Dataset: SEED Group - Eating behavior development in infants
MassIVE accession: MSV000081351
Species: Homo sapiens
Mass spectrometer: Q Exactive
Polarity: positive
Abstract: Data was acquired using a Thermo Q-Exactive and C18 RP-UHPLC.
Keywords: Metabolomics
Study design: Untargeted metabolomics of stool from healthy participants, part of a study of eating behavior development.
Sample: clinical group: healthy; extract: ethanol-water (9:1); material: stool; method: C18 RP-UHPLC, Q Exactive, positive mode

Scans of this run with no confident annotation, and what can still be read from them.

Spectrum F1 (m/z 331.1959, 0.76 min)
pk 70.0654 34.42 "C4H8N+"; pk 72.0810 74.56 "C4H10N+"; pk 84.0809 50.05 "C5H10N+"; pk 86.0965 100.00 "C5H12N+"; pk 103.1229 7.86 "C5H15N2+"; pk 116.0706 32.13 "C5H10NO2+"; pk 125.0056 7.72; pk 127.0865 17.18 "C6H11N2O+";
pk 129.1021 42.68 "C6H13N2O+"; pk 130.0863 9.62 "C6H12NO2+"; pk 132.1018 17.79 "C6H14NO2+ loss of C8H13N3O3"; pk 138.0913 9.55 "C8H12NO+ loss of C6H15N3O4"; pk 141.1021 20.18 "C7H13N2O+ loss of C7H14N2O4"; pk 145.1336 11.35 "C7H17N2O+ loss of C7H10N2O4"; pk 155.0814 11.08 "C7H11N2O2+ loss of C7H16N2O3"; pk 159.0757 8.94 "C6H11N2O3+ loss of C8H16N2O2";
pk 159.1492 10.86 "C8H19N2O+ loss of C6H8N2O4"; pk 160.0605 21.90 "C6H10NO4+ loss of C8H17N3O"; pk 160.0969 9.52 "C7H14NO3+ loss of C7H13N3O2"; pk 169.0972 21.36 "C8H13N2O2+ loss of C6H14N2O3"; pk 173.0920 8.72 "C7H13N2O3+ loss of C7H14N2O2"; pk 176.0491 9.95; pk 185.1649 14.83 "C10H21N2O+ loss of C4H6N2O4"; pk 186.1237 86.72 "C8H16N3O2+ loss of C6H11NO3";
pk 187.1076 18.30 "C8H15N2O3+ loss of C6H12N2O2"; pk 214.1189 22.40 "C9H16N3O3+ loss of C5H11NO2"; pk 217.1184 10.75 "C9H17N2O4+ loss of C5H10N2O"; pk 313.1612 12.28
Call: Tentatively Asn-Val-Val, CC(C)C(NC(=O)C(NC(=O)C(N)CC(N)=O)C(C)C)C(=O)O or a related isomer (C14H26N4O5, [M+H]+). This scan alone may not settle the call.
Chance of each structure for C14H26N4O5 [M+H]+: Asn-Val-Val, CC(C)C(NC(=O)C(NC(=O)C(N)CC(N)=O)C(C)C)C(=O)O (0.30); not listed (0.70)

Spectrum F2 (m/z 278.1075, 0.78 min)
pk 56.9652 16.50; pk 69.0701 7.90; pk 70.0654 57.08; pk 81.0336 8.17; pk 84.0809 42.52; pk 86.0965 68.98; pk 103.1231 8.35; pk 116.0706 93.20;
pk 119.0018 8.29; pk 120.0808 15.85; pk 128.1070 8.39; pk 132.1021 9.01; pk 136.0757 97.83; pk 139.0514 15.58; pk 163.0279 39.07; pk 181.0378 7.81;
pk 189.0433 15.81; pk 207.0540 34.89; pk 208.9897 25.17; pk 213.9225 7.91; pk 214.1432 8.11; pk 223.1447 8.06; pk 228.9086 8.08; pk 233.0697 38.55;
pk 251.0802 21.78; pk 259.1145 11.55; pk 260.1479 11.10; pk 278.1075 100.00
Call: By mass alone: 132.1021 C6H14NO2+, 128.1070 C7H14NO+, 116.0706 C5H10NO2+, 86.0965 C5H12N+, 84.0809 C5H10N+, 81.0336 C5H5O+, 70.0654 C4H8N+, 69.0701 C5H9+.

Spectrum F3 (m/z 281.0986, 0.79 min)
pk 56.0499 3.96; pk 67.0293 3.13; pk 70.0654 6.00 "C4H8N+"; pk 72.0810 12.55 "C4H10N+"; pk 74.0602 3.13; pk 84.0808 6.26 "C5H10N+ loss of C5H3N5O4"; pk 86.0965 15.06; pk 104.0528 6.76;
pk 110.0713 45.41 "C5H8N3+ loss of C5H5N3O4"; pk 110.0962 3.04; pk 120.0657 10.76 "C4H10NO3+ from *NC(C(=O)O)C(C)O"; pk 120.0806 13.22; pk 124.0757 17.59 "C7H10NO+ loss of C3H3N5O3"; pk 125.0056 13.00; pk 136.0618 100.00 "C5H6N5+ protonated adenine"; pk 136.0755 17.91;
pk 138.0914 5.69; pk 142.0433 45.63; pk 154.0434 8.90; pk 162.0410 68.70 "C6H4N5O+ from *C(=O)Nc1ncnc2nc[nH]c12"; pk 166.0861 5.11; pk 200.0705 3.14; pk 281.0987 8.14 "C10H13N6O4+ precursor"
Call: Likely 3-hydroxy-2-(7H-purin-6-ylcarbamoylamino)butanoic acid, CC(O)C(NC(=O)Nc1ncnc2nc[nH]c12)C(=O)O (C10H12N6O4, [M+H]+).
Chance of each structure for C10H12N6O4 [M+H]+: 3-hydroxy-2-(7H-purin-6-ylcarbamoylamino)butanoic acid, CC(O)C(NC(=O)Nc1ncnc2nc[nH]c12)C(=O)O (0.73); CC(O)C(NC(=O)Nc1ncnc2[nH]ncc12)C(=O)O (0.03); not listed (0.24)

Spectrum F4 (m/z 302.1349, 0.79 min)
pk 62.0605 10.16 "C2H8NO+"; pk 70.0654 8.86 "C4H8N+"; pk 72.0810 22.40 "C4H10N+"; pk 84.0809 21.73 "C5H10N+"; pk 86.0965 54.59 "C5H12N+"; pk 88.0216 7.12; pk 98.0838 35.25; pk 102.0372 19.84;
pk 102.0913 18.79 "C5H12NO+"; pk 110.0713 24.15 "C5H8N3+ loss of C7H12O6"; pk 115.0503 10.37 "C4H7N2O2+ loss of C8H13NO4"; pk 124.0757 31.40 "C7H10NO+ loss of C5H10N2O5"; pk 125.0055 32.57; pk 125.0233 7.19 "C6H5O3+ loss of C6H15N3O3"; pk 126.0549 7.51 "C6H8NO2+ loss of C6H12N2O4"; pk 129.1022 41.04 "C6H13N2O+ loss of C6H7NO5";
pk 130.0561 49.10; pk 131.0648 9.38; pk 144.0769 15.70 "C5H10N3O2+ loss of C7H10O4"; pk 162.0497 7.67; pk 176.0488 100.00; pk 177.0522 10.14; pk 185.1290 8.41 "C9H17N2O2+ loss of C3H3NO4"; pk 185.1648 24.15;
pk 191.1178 9.84 "C11H15N2O+ loss of CH5NO5"; pk 213.1596 7.84; pk 224.0978 12.90; pk 270.0902 7.90
Call: Best ion formula, uncertain: C12H20N3O6+. This scan alone may not settle the call.

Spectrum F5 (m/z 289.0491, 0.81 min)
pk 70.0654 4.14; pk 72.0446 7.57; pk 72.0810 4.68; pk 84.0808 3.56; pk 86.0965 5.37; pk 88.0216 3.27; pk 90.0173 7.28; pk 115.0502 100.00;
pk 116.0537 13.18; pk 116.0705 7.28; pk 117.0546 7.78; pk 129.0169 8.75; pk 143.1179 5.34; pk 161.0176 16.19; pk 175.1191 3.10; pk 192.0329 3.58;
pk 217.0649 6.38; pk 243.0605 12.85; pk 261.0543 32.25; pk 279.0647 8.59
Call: Precursor loses CO to 261.0543. By mass alone: 117.0546 C5H9O3+, 116.0705 C5H10NO2+, 115.0502 C4H7N2O2+, 86.0965 C5H12N+, 72.0446 C3H6NO+.

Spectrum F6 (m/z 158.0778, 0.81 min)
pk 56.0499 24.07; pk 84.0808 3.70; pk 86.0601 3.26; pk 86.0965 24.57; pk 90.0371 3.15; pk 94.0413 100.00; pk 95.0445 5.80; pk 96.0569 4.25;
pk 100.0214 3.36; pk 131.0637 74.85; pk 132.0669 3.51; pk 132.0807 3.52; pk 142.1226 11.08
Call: By mass alone: 86.0965 C5H12N+.

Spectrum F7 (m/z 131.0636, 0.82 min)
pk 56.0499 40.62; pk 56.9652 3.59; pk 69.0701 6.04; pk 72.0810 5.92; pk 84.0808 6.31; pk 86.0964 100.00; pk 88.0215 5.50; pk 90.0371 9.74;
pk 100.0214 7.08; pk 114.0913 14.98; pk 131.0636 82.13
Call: Ion C5H11N2S+, likely [M+H]+ of C5H10N2S; structure open.

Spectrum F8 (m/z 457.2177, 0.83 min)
pk 146.0600 15.01 "C9H8NO+"; pk 188.0705 100.00 "C11H10NO2+"; pk 189.0738 5.11; pk 205.0971 35.28 "C11H13N2O2+"
Call: Best ion formula, uncertain: C21H33N2O9+. This scan alone may not settle the call.

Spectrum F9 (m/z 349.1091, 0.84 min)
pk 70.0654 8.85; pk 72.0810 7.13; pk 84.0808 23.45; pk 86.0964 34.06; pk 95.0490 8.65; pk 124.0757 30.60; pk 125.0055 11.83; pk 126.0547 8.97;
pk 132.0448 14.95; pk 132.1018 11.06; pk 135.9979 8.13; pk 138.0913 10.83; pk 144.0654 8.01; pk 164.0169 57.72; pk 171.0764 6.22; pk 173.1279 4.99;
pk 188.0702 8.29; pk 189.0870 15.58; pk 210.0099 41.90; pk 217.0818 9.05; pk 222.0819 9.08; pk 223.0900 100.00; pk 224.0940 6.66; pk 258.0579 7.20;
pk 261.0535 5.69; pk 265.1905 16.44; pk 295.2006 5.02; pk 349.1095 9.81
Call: By mass alone: 144.0654 C6H10NO3+, 138.0913 C8H12NO+, 132.1018 C6H14NO2+, 126.0547 C6H8NO2+, 124.0757 C7H10NO+, 95.0490 C6H7O+, 86.0964 C5H12N+, 84.0808 C5H10N+, 72.0810 C4H10N+, 70.0654 C4H8N+.

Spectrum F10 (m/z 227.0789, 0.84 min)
pk 56.9652 8.47; pk 58.0655 6.98 "C3H8N+ loss of C8H4NNaO2"; pk 69.0702 8.41 "C5H9+ loss of C6H3N2NaO2"; pk 70.0654 9.17 "C4H8N+ loss of C7H4NNaO2"; pk 82.0652 8.75 "C5H8N+ loss of C6H4NNaO2"; pk 84.0809 20.40 "C5H10N+ loss of C6H2NNaO2"; pk 86.0965 43.65; pk 94.0413 11.51 "C6H6O+•";
pk 95.0491 19.98 "C6H7O+ loss of C5H5N2NaO"; pk 96.0055 44.29 "C2H3NNaO2+ loss of C9H9N"; pk 100.0757 7.23 "C5H10NO+ loss of C6H2NNaO"; pk 101.0709 62.50 "C4H9N2O+ loss of C7H3NaO"; pk 114.0914 19.54; pk 120.0460 27.03; pk 125.0056 11.17; pk 127.0210 6.92;
pk 128.0705 67.53 "C6H10NO2+ loss of C5H2NNa"; pk 128.1069 20.34; pk 131.0564 28.00; pk 139.0513 17.54; pk 163.0276 8.20; pk 164.1187 6.79; pk 168.1014 10.40; pk 182.0576 33.52 "C10H9NNaO+ loss of CH3NO";
pk 185.1285 20.73; pk 210.0526 35.21 "C11H9NNaO2+ loss of NH3"; pk 210.1116 6.58; pk 227.0792 100.00 "C11H12N2NaO2+ precursor"
Call: Best ion formula, uncertain: C11H12N2NaO2+.
Chance of each structure for C11H12N2O2 [M+Na]+: Tryptophan, NC(Cc1c[nH]c2ccccc12)C(=O)O (0.14); Isotryptophan, NC(Cc1cc2ccccc2[nH]1)C(=O)O (0.05); 2-(4-cyanophenyl)-N-(2-hydroxyethyl)acetamide, N#Cc1ccc(CC(=O)NCCO)cc1 (0.03); not listed (0.78)

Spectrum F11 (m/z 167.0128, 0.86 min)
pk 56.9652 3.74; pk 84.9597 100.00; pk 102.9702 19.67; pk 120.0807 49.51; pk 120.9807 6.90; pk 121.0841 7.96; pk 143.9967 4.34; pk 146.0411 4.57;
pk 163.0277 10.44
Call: Reads as calcium adduct ion (CaC5H7N2O2+).

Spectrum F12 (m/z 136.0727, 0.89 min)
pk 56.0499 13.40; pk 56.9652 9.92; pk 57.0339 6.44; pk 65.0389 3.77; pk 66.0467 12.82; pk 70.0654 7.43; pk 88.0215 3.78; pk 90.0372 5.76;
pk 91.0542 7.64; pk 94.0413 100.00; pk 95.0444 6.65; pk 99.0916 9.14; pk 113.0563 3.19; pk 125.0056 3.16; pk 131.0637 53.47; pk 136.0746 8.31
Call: Best ion formula, uncertain: C6H11NNaO+. This ion alone may not settle the call. Much of the strong signal is not assigned to this ion.

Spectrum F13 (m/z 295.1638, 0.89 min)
pk 69.0701 4.11 "C5H9+"; pk 84.0445 12.11 "C4H6NO+"; pk 84.0808 13.85 "C5H10N+"; pk 86.0965 100.00 "C5H12N+"; pk 119.0728 3.11; pk 120.0808 52.59 "C8H10N+ loss of C7H13NO4"; pk 121.0838 3.78; pk 129.1021 5.49 "C6H13N2O+ loss of C9H10O3";
pk 136.0511 3.41; pk 136.0757 40.97 "C8H10NO+ loss of C7H13NO3"; pk 150.0775 3.84; pk 157.0794 3.70; pk 164.0459 4.55; pk 164.0931 76.81; pk 165.0550 3.30; pk 166.0863 25.42 "C9H12NO2+ loss of C6H11NO2";
pk 170.0964 5.69 "C12H12N+ loss of C3H11NO4"; pk 182.0813 6.46 "C9H12NO3+ loss of C6H11NO"; pk 186.0910 3.70; pk 212.1070 3.21; pk 230.1174 13.51 "C14H16NO2+ loss of CH7NO2"; pk 230.1387 3.95; pk 231.1163 5.74; pk 248.1279 20.47 "C14H18NO3+ loss of CH5NO";
pk 249.1332 14.27; pk 276.1423 3.16; pk 277.1195 3.24; pk 295.1653 4.86 "C15H23N2O4+ precursor"
Call: Likely H-Leu-Tyr-OH, CC(C)CC(N)C(=O)NC(Cc1ccc(O)cc1)C(=O)O or a close isomer (C15H22N2O4, [M+H]+). Likely class: Carboxylic acids and derivatives.
Chance of each structure for C15H22N2O4 [M+H]+: Ile-Tyr, CCC(C)C(N)C(=O)NC(Cc1ccc(O)cc1)C(=O)O (0.27); H-Leu-Tyr-OH, CC(C)CC(N)C(=O)NC(Cc1ccc(O)cc1)C(=O)O (0.11); not listed (0.62)

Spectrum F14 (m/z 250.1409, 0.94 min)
pk 56.0499 3.46; pk 56.9653 5.18; pk 70.0654 8.51 "C4H8N+ loss of C8H13NaO3"; pk 72.0810 13.56 "C4H10N+ loss of C8H11NaO3"; pk 84.0445 3.18; pk 84.0558 5.13; pk 84.0809 14.47 "C5H10N+ loss of C7H11NaO3"; pk 86.0965 54.83 "C5H12N+ loss of C7H9NaO3";
pk 95.0491 3.96; pk 103.1230 13.65; pk 104.0528 3.70; pk 106.0626 3.25; pk 118.0498 6.21 "C4H8NO3+ loss of C8H13Na"; pk 120.0808 35.18 "C8H10N+ loss of C4H11NaO3"; pk 125.0056 3.47; pk 126.0549 3.83;
pk 138.0527 14.73 "C5H9NNaO2+ loss of C7H12O"; pk 149.0124 5.83; pk 150.0525 100.00 "C6H9NNaO2+ loss of C6H12O"; pk 154.0838 11.35 "C6H13NNaO2+ loss of C6H8O"; pk 158.0812 3.10; pk 186.1125 3.28; pk 194.9999 4.71; pk 204.1227 6.55;
pk 227.0161 4.17; pk 232.1306 4.61 "C12H19NNaO2+ loss of H2O"; pk 233.1652 3.82; pk 250.1412 31.81 "C12H21NNaO3+ precursor"
Call: Best ion formula, uncertain: C12H21NNaO3+.
Chance of each structure for C12H21NO3 [M+Na]+: C8-homoserine lactone, CCCCCCCC(=O)NC1CCOC1=O (0.10); not listed (0.90)

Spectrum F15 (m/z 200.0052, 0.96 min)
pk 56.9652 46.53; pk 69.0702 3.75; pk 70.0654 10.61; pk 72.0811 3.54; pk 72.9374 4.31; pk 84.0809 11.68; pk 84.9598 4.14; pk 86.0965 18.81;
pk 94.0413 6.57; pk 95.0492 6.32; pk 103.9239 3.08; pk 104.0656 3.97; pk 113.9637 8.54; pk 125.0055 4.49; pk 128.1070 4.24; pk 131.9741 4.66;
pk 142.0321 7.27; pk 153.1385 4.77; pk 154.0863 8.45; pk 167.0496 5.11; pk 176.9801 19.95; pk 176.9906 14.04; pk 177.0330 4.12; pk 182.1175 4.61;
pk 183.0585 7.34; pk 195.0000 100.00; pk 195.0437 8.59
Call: Reads as calcium adduct ion (CaC6H10NO2S+).

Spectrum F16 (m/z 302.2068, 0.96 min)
pk 70.0654 16.46 "C4H8N+"; pk 72.0810 28.91 "C4H10N+"; pk 84.0809 80.57 "C5H10N+"; pk 85.0285 13.93 "C4H5O2+"; pk 86.0965 99.95 "C5H12N+"; pk 110.0713 37.70 "C5H8N3+ loss of C9H20O4"; pk 115.0501 19.92 "C4H7N2O2+ loss of C10H21NO2"; pk 116.0706 13.53 "C5H10NO2+ loss of C9H18N2O2";
pk 124.0758 15.69 "C7H10NO+ loss of C7H18N2O3"; pk 125.0057 13.37; pk 125.0233 21.23 "C6H5O3+ loss of C8H23N3O"; pk 127.0013 9.54; pk 127.0212 15.87; pk 128.1070 20.36 "C7H14NO+ loss of C7H14N2O3"; pk 129.1022 100.00 "C6H13N2O+ loss of C8H15NO3"; pk 130.0571 10.19;
pk 130.0863 41.21 "C6H12NO2+ loss of C8H16N2O2"; pk 131.0452 12.40 "C4H7N2O3+ loss of C10H21NO"; pk 131.0639 33.62; pk 147.1128 35.69 "C6H15N2O2+ loss of C8H13NO2"; pk 162.0497 19.76; pk 176.0487 20.00; pk 185.1288 19.09 "C9H17N2O2+ loss of C5H11NO2"; pk 185.1649 29.03 "C10H21N2O+ loss of C4H7NO3";
pk 189.0367 16.92; pk 189.1236 10.84 "C8H17N2O3+ loss of C6H11NO"; pk 230.1060 10.51; pk 302.2042 19.92 "C14H28N3O4+ precursor"
Call: Ion C14H28N3O4+, likely [M+H]+ of C14H27N3O4; structure open. This scan alone may not settle the call.

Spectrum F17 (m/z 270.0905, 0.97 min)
pk 56.0499 34.91 "C3H6N+"; pk 86.0965 9.15 "C5H12N+ loss of C6H4N2O3S"; pk 88.0215 10.34 "C3H6NS+ loss of C8H10N2O3"; pk 97.0760 10.74 "C5H9N2+ loss of C6H7NO3S"; pk 98.0838 61.52; pk 99.0917 24.29 "C5H11N2+ loss of C6H5NO3S"; pk 102.0372 45.29 "C4H8NS+ loss of C7H8N2O3"; pk 110.0713 13.10 "C5H8N3+ loss of C6H8O3S";
pk 110.0963 10.89 "C7H12N+ loss of C4H4N2O3S"; pk 124.0757 26.64 "C7H10NO+ loss of C4H6N2O2S"; pk 125.0055 100.00 "C6H5OS+ loss of C5H11N3O2"; pk 130.0559 77.29; pk 131.0637 99.56 "C5H11N2S+ loss of C6H5NO3"; pk 138.0913 16.64 "C8H12NO+ loss of C3H4N2O2S"; pk 144.0655 9.33 "C6H10NO3+ loss of C5H6N2S"; pk 149.0122 13.32;
pk 153.0367 9.83 "C8H9OS+ loss of C3H7N3O2"; pk 165.1022 15.62 "C9H13N2O+ loss of C2H3NO2S"; pk 170.0634 16.59 "C8H12NOS+ loss of C3H4N2O2"; pk 176.0488 60.79 "C5H10N3O2S+ loss of C6H6O"; pk 179.0000 22.97; pk 181.0794 8.96 "C9H13N2S+ loss of C2H3NO3"; pk 191.0226 14.82; pk 191.1177 17.96 "C11H15N2O+ loss of HNO2S";
pk 209.0334 9.88; pk 224.0978 21.55; pk 225.1059 20.67; pk 248.0339 9.21
Call: Ion C11H16N3O3S+, likely [M+H]+ of C11H15N3O3S; structure open.

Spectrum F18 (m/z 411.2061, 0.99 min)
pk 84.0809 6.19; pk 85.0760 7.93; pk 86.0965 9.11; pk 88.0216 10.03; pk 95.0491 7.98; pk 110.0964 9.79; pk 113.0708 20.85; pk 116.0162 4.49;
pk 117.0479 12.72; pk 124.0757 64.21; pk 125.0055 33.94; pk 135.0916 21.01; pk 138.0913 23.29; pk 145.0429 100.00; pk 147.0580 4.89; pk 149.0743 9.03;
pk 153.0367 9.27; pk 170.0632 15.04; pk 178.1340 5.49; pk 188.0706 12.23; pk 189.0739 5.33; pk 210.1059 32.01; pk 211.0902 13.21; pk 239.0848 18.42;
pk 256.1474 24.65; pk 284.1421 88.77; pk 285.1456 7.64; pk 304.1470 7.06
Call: Formula candidates: C19H31N4O4S+ 0.16. By mass alone: 138.0913 C8H12NO+, 135.0916 C8H11N2+, 124.0757 C7H10NO+, 113.0708 C5H9N2O+, 110.0964 C7H12N+, 95.0491 C6H7O+, 86.0965 C5H12N+, 85.0760 C4H9N2+, 84.0809 C5H10N+.

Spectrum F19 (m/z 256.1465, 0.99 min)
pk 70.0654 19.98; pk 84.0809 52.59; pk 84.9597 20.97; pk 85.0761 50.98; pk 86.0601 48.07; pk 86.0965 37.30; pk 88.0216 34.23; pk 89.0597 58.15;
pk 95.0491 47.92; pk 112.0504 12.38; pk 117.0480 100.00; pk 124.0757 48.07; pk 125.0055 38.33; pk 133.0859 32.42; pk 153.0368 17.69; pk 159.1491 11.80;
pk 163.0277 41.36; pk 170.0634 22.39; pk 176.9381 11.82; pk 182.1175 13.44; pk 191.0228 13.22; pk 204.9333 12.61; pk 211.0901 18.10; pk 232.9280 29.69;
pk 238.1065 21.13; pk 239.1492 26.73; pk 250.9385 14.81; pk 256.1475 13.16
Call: By mass alone: 124.0757 C7H10NO+, 112.0504 C4H6N3O+, 95.0491 C6H7O+, 86.0965 C5H12N+, 86.0601 C4H8NO+, 85.0761 C4H9N2+, 84.0809 C5H10N+, 70.0654 C4H8N+.
